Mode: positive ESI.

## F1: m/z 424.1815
95.050/23 "C6H7O+"
109.030/20 "C6H5O2+"
139.037/100
149.059/27 "C9H9O2+"
155.030/24
167.067/24
181.084/18 "C10H13O3+"
183.065/22 "C9H11O4+"
195.066/46 "C10H11O4+"
227.092/53 "C11H15O5+"
ID: Ion C17H30NO11+, likely [M+NH4]+ of C17H26O11; structure open. It comes off at 1.8 min.
Ranked candidates for C17H26O11 [M+NH4]+: Caryptoside, COC(=O)C1=COC(OC2OC(CO)C(O)C(O)C2O)C2C1CC(O)C2(C)O, p=0.14 | Morroniside, COC(=O)C1=COC(OC2OC(CO)C(O)C(O)C2O)C2C(C)OC(O)CC12, p=0.14 | not listed, p=0.72

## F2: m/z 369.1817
168.078/6
180.076/5
198.097/7
204.083/11 "C15H10N+"
206.095/5 "C15H12N+"
220.114/7 "C16H14N+"
230.096/5
248.107/7 "C17H14NO+"
351.171/36 "C21H23N2O3+"
369.179/100 "precursor"
ID: Ion C21H25N2O4+, likely [M+H]+ of C21H24N2O4; structure open. It comes off at 2.0 min.

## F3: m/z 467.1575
79.020/100
121.065/35 "C8H9O+"
139.041/72 "C7H7O3+"
149.059/43 "C9H9O2+"
155.033/36 "C7H7O4+"
183.066/49 "C9H11O4+"
195.066/42 "C10H11O4+"
287.053/33 "C15H11O6+"
326.068/28
379.035/41
ID: Ion C22H27O11+, likely [M+H]+ of C22H26O11; structure open. A better scan would help confirm this. It comes off at 2.0 min.
Ranked candidates for C22H26O11 [M+H]+: COc1cc(C2Oc3cc(O)cc(OC4OC(CO)C(O)C(O)C4O)c3CC2O)ccc1O (in silico), p=0.10 | Symplocoside, COc1cc(C2Oc3cc(OC4OC(CO)C(O)C(O)C4O)cc(O)c3CC2O)ccc1O, p=0.04 | not listed, p=0.86

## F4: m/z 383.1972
168.082/5 "C12H10N+"
204.081/13 "C15H10N+"
205.085/8 "C12H13O3+"
220.113/7 "C16H14N+"
230.100/5
248.108/5 "C17H14NO+"
351.171/30 "C21H23N2O3+"
352.175/8
365.184/8 "C22H25N2O3+"
383.199/100 "precursor"
ID: Ion C22H27N2O4+, likely [M+H]+ of C22H26N2O4; structure open. It comes off at 2.1 min.

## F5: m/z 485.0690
163.034/21
251.054/10
286.096/8
304.149/14
309.037/100 "C15H10NaO6+"
327.050/12
378.999/10
407.200/9
425.277/7
459.037/10
ID: Ion formula probably C21H18NaO12+. It comes off at 2.3 min.
Ranked candidates for C21H18O12 [M+Na]+: Kaempferol 3-glucuronide, O=C(O)C1OC(Oc2c(-c3ccc(O)cc3)oc3cc(O)cc(O)c3c2=O)C(O)C(O)C1O, p=0.11 | O=C(O)C1OC(Oc2c(-c3ccc(O)c(O)c3)oc3cccc(O)c3c2=O)C(O)C(O)C1O, p=0.05 | not listed, p=0.84

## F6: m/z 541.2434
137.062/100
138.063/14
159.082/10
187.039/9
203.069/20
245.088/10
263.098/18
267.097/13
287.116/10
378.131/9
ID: Ion formula C30H37O9+; adduct and structure open. A better scan would help confirm this. Much of the strong signal is not assigned to this ion. It comes off at 2.4 min.

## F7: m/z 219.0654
91.057/14
105.044/14
115.053/13 "C9H7+"
131.049/39 "C9H7O+"
135.084/15
147.045/27 "C9H7O2+"
176.045/19
187.038/56 "C11H7O3+"
191.069/17 "C11H11O3+"
219.066/100 "precursor"
ID: Ion C12H11O4+, likely [M+H]+ of C12H10O4; structure open. It comes off at 2.8 min.
Ranked candidates for C12H10O4 [M+H]+: 9-methoxy-4,9-dihydrofuro[3,2-g]chromen-7-one, COC1c2occc2Cc2ccc(=O)oc21, p=0.07 | 4-methoxy-9,9a-dihydrofuro[3,2-g]chromen-7-one, COC1=C2C=COC2Cc2oc(=O)ccc21, p=0.04 | not listed, p=0.89

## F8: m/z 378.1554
131.048/4
147.043/4 "C9H7O2+"
147.082/2
175.037/33
176.037/5
187.040/16 "C11H7O3+"
203.070/100 "C12H11O3+"
204.072/12
227.069/3
245.080/10 "C14H13O4+"
ID: Ion formula probably C19H24NO7+. It comes off at 3.0 min.

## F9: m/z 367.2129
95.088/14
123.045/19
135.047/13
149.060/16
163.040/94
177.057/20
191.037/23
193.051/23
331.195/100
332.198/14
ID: Ion formula probably C20H31O6+. It comes off at 3.2 min.

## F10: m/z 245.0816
91.055/32 "C7H7+"
93.035/16 "C6H5O+"
108.054/8
120.051/8
128.062/21
131.051/9
144.057/9
147.041/17
175.040/100 "C10H7O3+"
203.070/65 "C12H11O3+"
ID: Ion formula C14H13O4+; adduct and structure open. It comes off at 3.4 min.
Ranked candidates: Khellactone, CC1(C)Oc2ccc3ccc(=O)oc3c2C(O)C1O as [M+H-H2O]+, p=0.30 | CC1(C)Oc2ccc3oc(=O)ccc3c2C2OC21 as [M+H]+, p=0.04 | CC1(C)Oc2ccc3ccc(=O)oc3c2C2OC21 as [M+H]+ (in silico), p=0.03 | not listed, p=0.63

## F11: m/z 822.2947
83.049/4 "C5H7O+"
175.040/5 "C10H7O3+"
227.070/33 "C14H11O3+"
228.073/5
245.082/100 "C14H13O4+"
246.085/10
287.093/96 "C16H15O5+"
288.095/8
327.121/9 "C19H19O5+"
420.173/5
ID: Ion C42H48NO16+, likely [2M+NH4]+ of C21H22O8; structure open. Another ion of the same compound would help confirm this. It comes off at 3.4 min.

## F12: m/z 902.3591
215.073/13
227.072/50 "C14H11O3+"
228.076/8
239.072/8 "C15H11O3+"
245.084/47
325.110/9
327.126/35
343.122/100
344.126/13
485.188/8
ID: Ion formula probably C48H56NO16+. Another ion of the same compound would help confirm this. It comes off at 3.5 min.

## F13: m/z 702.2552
83.049/47 "C5H7O+"
84.053/3
189.021/3
243.066/60 "C14H11O4+"
244.072/6
261.078/26 "C14H13O5+"
343.122/100 "C12H23O11+"
344.122/13
360.148/29
361.152/4
ID: Ion formula probably C38H40NO12+. Another ion of the same compound would help confirm this. It comes off at 3.5 min.

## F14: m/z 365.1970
81.070/28 "C6H9+"
91.055/12 "C7H7+"
123.043/100 "C7H7O2+"
124.052/25
167.035/24 "C8H7O4+"
175.079/17
199.076/15 "C13H11O2+"
215.113/18
287.202/15 "C19H27O2+"
347.183/12 "C20H27O5+"
ID: Ion formula probably C20H29O6+. It comes off at 3.6 min.

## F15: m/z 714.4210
149.060/6 "C9H9O2+"
149.132/5 "C11H17+"
163.076/4 "C10H11O2+"
177.054/7 "C10H9O3+"
275.165/4 "C17H23O3+"
313.183/5
331.193/41 "C20H27O4+"
332.197/7
349.203/100
350.208/20
ID: Ion formula probably C40H60NO10+. It comes off at 3.8 min.

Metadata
Acquired on: Maxis II HD Bruker q-TOF
Run details: material: (E)-1-(2,6-dihydroxy-4-methoxyphenyl)-3-phenylprop-2-en-1-one; run type: standard
Project: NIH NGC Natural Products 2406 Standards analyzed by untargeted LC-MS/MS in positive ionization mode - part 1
Keywords: Natural Products, NIH, Standards, Spectral libraries, Pure compounds
Accession: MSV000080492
